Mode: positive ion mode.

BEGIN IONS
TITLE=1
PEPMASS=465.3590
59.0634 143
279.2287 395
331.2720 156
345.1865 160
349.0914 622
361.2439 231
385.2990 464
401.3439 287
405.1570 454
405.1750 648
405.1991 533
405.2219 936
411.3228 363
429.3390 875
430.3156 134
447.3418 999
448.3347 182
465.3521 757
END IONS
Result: Mass differences fit NH3 to 448.3347, 2 H2O to 429.3390, CH2O2 + H2O to 401.3439. Observed at 1.0 min.

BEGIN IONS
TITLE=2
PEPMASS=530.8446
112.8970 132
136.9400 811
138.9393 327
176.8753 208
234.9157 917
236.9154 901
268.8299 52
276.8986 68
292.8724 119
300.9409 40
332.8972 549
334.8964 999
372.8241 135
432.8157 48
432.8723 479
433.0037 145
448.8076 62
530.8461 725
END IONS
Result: Likely inorganic or metal-containing ion. (p = 0.80). Observed at 0.4 min.

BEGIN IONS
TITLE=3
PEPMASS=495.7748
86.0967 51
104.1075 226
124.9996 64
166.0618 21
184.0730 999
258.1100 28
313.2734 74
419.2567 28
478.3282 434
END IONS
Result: By mass alone: 104.1075 C5H14NO+, 86.0967 C5H12N+. Observed at 1.6 min.

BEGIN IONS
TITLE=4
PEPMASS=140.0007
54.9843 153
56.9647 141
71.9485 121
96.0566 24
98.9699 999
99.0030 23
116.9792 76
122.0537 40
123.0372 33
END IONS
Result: Likely inorganic or metal-containing ion. (p = 0.80). Observed at 0.2 min.

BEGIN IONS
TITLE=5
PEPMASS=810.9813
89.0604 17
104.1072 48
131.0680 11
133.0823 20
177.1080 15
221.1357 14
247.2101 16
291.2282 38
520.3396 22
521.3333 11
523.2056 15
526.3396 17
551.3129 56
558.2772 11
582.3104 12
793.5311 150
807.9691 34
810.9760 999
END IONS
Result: By mass alone: 104.1072 C5H14NO+, 89.0604 C4H9O2+. Observed at 1.3 min.

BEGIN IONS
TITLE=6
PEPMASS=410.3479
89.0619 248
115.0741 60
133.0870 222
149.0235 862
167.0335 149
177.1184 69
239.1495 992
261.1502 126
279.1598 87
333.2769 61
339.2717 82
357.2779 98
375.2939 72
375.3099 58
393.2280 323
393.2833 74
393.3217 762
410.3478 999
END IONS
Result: Mass differences fit NH3 to 393.3217. By mass alone: 133.0870 C6H13O3+. Observed at 1.4 min.

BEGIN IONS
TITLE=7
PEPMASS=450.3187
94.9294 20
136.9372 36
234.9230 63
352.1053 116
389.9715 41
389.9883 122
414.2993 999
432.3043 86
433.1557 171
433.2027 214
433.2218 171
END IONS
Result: Mass differences fit 2 H2O to 414.2993. Tentative formulas, best first: C26H44NO5+ 0.17. Observed at 0.5 min.

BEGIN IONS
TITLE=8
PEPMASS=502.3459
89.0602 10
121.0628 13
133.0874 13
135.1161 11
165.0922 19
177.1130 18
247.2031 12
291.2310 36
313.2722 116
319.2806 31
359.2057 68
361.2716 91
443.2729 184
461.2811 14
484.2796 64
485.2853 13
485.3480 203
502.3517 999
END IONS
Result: Mass differences fit C3H9N to 443.2729. By mass alone: 165.0922 C10H13O2+, 135.1161 C10H15+. Observed at 1.5 min.

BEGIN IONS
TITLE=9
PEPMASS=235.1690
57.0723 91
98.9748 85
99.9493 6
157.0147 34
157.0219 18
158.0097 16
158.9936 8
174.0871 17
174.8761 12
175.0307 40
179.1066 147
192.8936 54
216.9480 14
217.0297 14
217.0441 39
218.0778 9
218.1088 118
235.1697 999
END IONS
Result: Ion C15H23O2+, likely [M+H]+ of C15H22O2; structure open. Observed at 0.1 min.

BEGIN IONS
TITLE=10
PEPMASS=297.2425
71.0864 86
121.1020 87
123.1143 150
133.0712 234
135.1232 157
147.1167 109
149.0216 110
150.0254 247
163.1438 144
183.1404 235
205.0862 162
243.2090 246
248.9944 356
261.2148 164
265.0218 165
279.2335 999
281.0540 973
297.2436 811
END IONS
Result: Ion formula C18H33O3+; adduct and structure open. A better scan would help confirm this. Some main peaks are unassigned, so the spectrum may be mixed. Observed at 0.9 min.

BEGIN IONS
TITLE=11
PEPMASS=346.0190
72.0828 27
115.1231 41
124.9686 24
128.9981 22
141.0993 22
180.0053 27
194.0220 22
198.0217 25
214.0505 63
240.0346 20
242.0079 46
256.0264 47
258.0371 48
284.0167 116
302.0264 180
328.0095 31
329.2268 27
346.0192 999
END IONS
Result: Likely metal adduct ion. (p = 0.65). Observed at 0.5 min.

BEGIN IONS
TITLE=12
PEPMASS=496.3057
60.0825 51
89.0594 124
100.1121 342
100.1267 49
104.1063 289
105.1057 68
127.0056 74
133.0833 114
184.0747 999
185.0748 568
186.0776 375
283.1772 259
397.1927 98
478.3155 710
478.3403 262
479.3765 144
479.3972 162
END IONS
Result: Ion formula probably C23H47NO8P+. A better scan would help confirm this. Observed at 1.2 min.

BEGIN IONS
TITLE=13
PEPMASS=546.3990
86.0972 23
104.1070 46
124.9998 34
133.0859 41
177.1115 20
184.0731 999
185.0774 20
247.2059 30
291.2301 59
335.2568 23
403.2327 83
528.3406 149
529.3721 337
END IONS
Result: Mass differences fit NH3 to 529.3721. Observed at 1.4 min.

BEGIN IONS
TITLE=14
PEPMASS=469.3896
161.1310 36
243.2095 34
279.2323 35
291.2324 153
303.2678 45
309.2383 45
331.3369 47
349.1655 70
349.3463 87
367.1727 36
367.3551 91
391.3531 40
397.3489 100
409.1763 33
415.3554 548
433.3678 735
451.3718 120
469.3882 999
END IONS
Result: Ion C28H53O5+, likely [M+H]+ of C28H52O5; structure open. (p = 0.86). Observed at 1.5 min.
Annotated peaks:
m/z 469.3882 precursor
m/z 433.3678 C28H49O3+
m/z 415.3554 C28H47O2+
m/z 397.3489 C28H45O+
m/z 367.3551 C24H47O2+
m/z 349.3463 C24H45O+
m/z 331.3369 C24H43+
m/z 279.2323 C18H31O2+
m/z 243.2095 C18H27+

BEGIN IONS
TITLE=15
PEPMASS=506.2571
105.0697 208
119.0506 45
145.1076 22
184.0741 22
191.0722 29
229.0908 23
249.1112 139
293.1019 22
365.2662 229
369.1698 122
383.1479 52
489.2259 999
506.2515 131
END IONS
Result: Ion formula probably C30H36NO6+. (p = 0.57). Observed at 1.5 min.
Annotated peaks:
m/z 506.2515 precursor
m/z 489.2259 C30H33O6+
m/z 383.1479 C22H23O6+
m/z 369.1698 C22H25O5+
m/z 249.1112 C14H17O4+
m/z 105.0697 C8H9+

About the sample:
Run details: method: reversed phase LC-QTOF; run type: pooled QC
Data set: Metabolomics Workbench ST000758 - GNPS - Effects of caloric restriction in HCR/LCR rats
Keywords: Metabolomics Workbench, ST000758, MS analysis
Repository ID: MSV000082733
